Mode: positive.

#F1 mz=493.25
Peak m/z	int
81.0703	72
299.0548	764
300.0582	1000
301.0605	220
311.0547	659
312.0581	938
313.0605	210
Tentative composition C30H35O6+. The selected precursor is its M+2 isotope peak. Elutes at 7.2 min.

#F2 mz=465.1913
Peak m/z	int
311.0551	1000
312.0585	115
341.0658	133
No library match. No formula scored well. Elutes at 7.1 min.

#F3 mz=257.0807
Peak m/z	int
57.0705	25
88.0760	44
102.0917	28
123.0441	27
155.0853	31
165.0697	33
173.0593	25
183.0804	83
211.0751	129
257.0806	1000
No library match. No formula scored well. By mass alone: 155.0853 C12H11+, 123.0441 C7H7O2+, 102.0917 C5H12NO+, 88.0760 C4H10NO+. Elutes at 7.3 min.

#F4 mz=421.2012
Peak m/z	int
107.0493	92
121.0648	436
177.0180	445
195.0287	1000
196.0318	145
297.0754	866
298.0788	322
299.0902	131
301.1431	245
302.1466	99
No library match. No formula scored well. By mass alone: 121.0648 C8H9O+, 107.0493 C7H7O+. Elutes at 7.1 min.

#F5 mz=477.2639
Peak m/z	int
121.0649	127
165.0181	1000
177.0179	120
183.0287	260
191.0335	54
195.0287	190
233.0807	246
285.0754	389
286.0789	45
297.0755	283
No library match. No formula scored well. By mass alone: 165.0181 C8H5O4+, 121.0649 C8H9O+. Elutes at 7.2 min.

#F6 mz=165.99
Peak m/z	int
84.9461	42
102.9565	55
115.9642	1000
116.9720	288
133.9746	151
Reads as inorganic or metal-containing ion. Estimated probability 0.80. Elutes at 7.3 min.

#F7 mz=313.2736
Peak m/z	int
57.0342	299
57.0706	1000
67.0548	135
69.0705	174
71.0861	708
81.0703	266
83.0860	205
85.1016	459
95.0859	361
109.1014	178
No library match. No formula scored well. By mass alone: 95.0859 C7H11+, 85.1016 C6H13+, 83.0860 C6H11+, 81.0703 C6H9+, 71.0861 C5H11+. Elutes at 7.3 min.

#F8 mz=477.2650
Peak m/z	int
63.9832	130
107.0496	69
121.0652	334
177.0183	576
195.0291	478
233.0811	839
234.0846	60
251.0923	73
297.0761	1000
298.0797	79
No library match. No formula scored well. By mass alone: 121.0652 C8H9O+, 107.0496 C7H7O+. Elutes at 7.1 min.

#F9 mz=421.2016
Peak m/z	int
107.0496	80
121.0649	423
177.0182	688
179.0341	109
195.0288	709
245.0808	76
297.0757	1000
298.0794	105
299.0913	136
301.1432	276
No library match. No formula scored well. By mass alone: 121.0649 C8H9O+, 107.0496 C7H7O+. Elutes at 7.1 min.

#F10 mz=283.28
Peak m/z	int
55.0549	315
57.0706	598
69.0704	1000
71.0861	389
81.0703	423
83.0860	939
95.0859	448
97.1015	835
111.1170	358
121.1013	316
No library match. No formula scored well. By mass alone: 83.0860 C6H11+, 81.0703 C6H9+, 71.0861 C5H11+, 69.0704 C5H9+. Elutes at 7.3 min.

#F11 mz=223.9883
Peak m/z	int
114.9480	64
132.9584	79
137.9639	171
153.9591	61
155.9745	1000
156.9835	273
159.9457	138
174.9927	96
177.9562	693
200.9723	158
Reads as inorganic or metal-containing ion. Estimated probability 0.80. Elutes at 7.2 min.

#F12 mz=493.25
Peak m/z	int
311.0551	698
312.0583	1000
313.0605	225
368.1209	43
Tentative composition C30H35O6+. The selected precursor is its M+2 isotope peak. Elutes at 7.1 min.

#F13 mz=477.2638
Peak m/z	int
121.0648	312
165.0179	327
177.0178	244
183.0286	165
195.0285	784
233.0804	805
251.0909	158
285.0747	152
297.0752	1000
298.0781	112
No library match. No formula scored well. By mass alone: 121.0648 C8H9O+. Elutes at 7.2 min.

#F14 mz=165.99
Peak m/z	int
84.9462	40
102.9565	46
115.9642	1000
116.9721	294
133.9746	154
Reads as inorganic or metal-containing ion. Estimated probability 0.80. Elutes at 7.3 min.

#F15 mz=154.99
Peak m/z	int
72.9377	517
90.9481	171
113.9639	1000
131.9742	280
Reads as inorganic or metal-containing ion. Estimated probability 0.80. Elutes at 7.2 min.

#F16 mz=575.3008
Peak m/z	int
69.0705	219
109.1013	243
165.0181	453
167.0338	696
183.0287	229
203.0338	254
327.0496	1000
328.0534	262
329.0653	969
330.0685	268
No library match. No formula scored well. By mass alone: 109.1013 C8H13+, 69.0705 C5H9+. Elutes at 7.2 min.

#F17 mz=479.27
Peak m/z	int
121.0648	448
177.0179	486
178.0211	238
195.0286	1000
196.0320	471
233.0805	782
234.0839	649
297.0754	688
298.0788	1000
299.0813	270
Likely formula C30H36O5 ([M+H]+, ion C30H37O5+). The selected precursor is its M+2 isotope peak. Estimated probability 0.81. Elutes at 7.1 min.

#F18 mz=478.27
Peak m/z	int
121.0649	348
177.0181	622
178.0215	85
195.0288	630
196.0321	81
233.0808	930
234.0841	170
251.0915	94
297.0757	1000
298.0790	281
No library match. No formula scored well. By mass alone: 121.0649 C8H9O+. Elutes at 7.1 min.

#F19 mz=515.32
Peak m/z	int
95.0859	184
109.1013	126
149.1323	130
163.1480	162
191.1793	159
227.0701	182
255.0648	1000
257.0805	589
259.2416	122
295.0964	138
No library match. No formula scored well. By mass alone: 163.1480 C12H19+, 149.1323 C11H17+, 109.1013 C8H13+, 95.0859 C7H11+. Elutes at 7.3 min.

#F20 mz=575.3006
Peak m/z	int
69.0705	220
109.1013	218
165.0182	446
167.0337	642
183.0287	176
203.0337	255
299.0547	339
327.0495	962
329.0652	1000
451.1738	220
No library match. No formula scored well. By mass alone: 109.1013 C8H13+, 69.0705 C5H9+. Elutes at 7.2 min.

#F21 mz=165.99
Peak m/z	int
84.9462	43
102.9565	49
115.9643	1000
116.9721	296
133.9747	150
Reads as inorganic or metal-containing ion. Estimated probability 0.80. Elutes at 7.2 min.

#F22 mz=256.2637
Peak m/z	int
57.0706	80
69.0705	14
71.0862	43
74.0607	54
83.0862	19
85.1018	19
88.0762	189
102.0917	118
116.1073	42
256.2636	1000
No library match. No formula scored well. By mass alone: 116.1073 C6H14NO+, 102.0917 C5H12NO+, 88.0762 C4H10NO+, 74.0607 C3H8NO+, 71.0862 C5H11+. Elutes at 7.1 min.

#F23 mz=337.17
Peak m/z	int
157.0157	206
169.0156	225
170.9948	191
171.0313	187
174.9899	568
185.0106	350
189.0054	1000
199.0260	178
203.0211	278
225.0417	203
Reads as nickel adduct ion (NiC15H35O2S+). Estimated probability 0.66. Elutes at 7.3 min.

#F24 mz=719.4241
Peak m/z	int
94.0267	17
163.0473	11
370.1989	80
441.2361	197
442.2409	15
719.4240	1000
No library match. No formula scored well. Elutes at 7.3 min.

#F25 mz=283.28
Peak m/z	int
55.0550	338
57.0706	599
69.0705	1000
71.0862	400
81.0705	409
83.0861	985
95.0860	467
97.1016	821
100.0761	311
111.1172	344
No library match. No formula scored well. By mass alone: 83.0861 C6H11+, 81.0705 C6H9+. Elutes at 7.3 min.

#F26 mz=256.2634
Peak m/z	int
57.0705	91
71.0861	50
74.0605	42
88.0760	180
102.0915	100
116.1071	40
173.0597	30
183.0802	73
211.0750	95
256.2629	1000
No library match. No formula scored well. By mass alone: 102.0915 C5H12NO+, 88.0760 C4H10NO+, 74.0605 C3H8NO+, 71.0861 C5H11+, 57.0705 C4H9+. Elutes at 7.2 min.

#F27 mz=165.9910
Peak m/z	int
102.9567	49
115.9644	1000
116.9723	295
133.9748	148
Reads as inorganic or metal-containing ion. Estimated probability 0.80. Elutes at 7.1 min.

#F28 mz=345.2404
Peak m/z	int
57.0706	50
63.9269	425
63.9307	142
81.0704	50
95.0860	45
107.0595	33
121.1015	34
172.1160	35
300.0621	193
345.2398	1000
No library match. No formula scored well. By mass alone: 95.0860 C7H11+, 81.0704 C6H9+. Elutes at 7.1 min.

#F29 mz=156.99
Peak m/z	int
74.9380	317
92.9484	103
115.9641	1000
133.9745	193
Reads as inorganic or metal-containing ion. Estimated probability 0.80. Elutes at 7.2 min.

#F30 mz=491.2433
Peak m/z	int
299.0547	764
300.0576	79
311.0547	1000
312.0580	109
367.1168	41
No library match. No formula scored well. Elutes at 7.2 min.

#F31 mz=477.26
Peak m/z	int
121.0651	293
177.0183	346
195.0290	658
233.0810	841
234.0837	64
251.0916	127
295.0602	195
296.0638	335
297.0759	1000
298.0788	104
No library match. No formula scored well. By mass alone: 121.0651 C8H9O+. Elutes at 7.1 min.

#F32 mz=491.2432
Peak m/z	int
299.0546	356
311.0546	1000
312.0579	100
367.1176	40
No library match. No formula scored well. Elutes at 7.2 min.

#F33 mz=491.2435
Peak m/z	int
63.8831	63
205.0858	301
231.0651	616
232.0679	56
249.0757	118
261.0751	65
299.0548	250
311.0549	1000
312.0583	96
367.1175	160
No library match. No formula scored well. Elutes at 7.3 min.

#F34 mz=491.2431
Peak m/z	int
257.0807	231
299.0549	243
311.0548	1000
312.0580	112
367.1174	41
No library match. No formula scored well. Elutes at 7.3 min.

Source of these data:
Species: Euphorbiaceae
Instrument: Q-Exactive Plus
Preparation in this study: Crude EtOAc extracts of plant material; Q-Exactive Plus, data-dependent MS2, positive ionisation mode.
Extract: ethyl acetate
Method: Q-Exactive Plus, ddMS2, positive mode
Material: plant crude extract
Setting: New Caledonia
Study: New Caledonian Euphorbiaceae part1
Accession: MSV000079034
